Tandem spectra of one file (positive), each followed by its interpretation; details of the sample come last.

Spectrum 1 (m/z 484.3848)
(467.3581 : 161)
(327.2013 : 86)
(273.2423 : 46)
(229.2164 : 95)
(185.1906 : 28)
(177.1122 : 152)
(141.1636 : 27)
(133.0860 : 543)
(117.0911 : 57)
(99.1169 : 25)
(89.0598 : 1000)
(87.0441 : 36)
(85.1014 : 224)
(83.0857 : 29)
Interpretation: Tentatively CCCCCCCCCCOCCOCCOCCOCCOCCOCCOCCO or a related isomer (C24H50O8, [M+NH4]+). (p = 0.66). Elutes at 624 s.
Possible structures for C24H50O8 [M+NH4]+ (probability): CCCCCCCCCCOCCOCCOCCOCCOCCOCCOCCO (66%); none of these (34%)
Assigned peaks: 85.1014: C6H13+; 89.0598: C4H9O2+; 117.0911: C6H13O2+; 133.0860: C6H13O3+; 177.1122: C8H17O4+; 229.2164: C14H29O2+; 327.2013: C14H31O8+; 467.3581: C24H51O8+

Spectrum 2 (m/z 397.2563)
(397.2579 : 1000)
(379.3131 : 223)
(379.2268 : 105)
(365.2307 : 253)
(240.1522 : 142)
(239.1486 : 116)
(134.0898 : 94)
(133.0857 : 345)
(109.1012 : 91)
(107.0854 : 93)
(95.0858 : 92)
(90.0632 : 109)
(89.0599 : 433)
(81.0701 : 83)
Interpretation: Ion C20H38NaO6+, likely [M+Na]+ of C20H38O6; structure open. A better scan would help confirm this. (p = 0.89). Elutes at 624 s.
Assigned peaks: 81.0701: C6H9+; 89.0599: C4H9O2+; 95.0858: C7H11+; 107.0854: C8H11+; 109.1012: C8H13+; 133.0857: C6H13O3+; 239.1486: C10H23O6+; 365.2307: C19H34NaO5+; 397.2579: precursor

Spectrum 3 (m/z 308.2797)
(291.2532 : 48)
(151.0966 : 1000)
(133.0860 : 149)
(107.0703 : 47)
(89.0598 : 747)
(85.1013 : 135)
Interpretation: Tentatively 2-[2-(2-decoxyethoxy)ethoxy]ethanol, CCCCCCCCCCOCCOCCOCCO or a related isomer (C16H34O4, [M+NH4]+). Likely class: Organooxygen compounds. (p = 0.56). Elutes at 625 s.
Possible structures for C16H34O4 [M+NH4]+ (probability): 2-[2-(2-decoxyethoxy)ethoxy]ethanol, CCCCCCCCCCOCCOCCOCCO (56%); 2-[2-[2-(8-methylnonoxy)ethoxy]ethoxy]ethanol, CC(C)CCCCCCCOCCOCCOCCO (11%); none of these (33%)
Assigned peaks: 85.1013: C6H13+; 107.0703: C4H11O3+; 151.0966: C6H15O4+; 291.2532: C16H35O4+

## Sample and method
Source given for the study: environmental samples
Acquired on: Q Exactive
Study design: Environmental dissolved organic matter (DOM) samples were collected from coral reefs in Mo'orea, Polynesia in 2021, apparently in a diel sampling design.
Setting: coral reef
Material: reef water dissolved organic matter
Dataset: Moorea2021 Diel PearlJam Recharge
Accession: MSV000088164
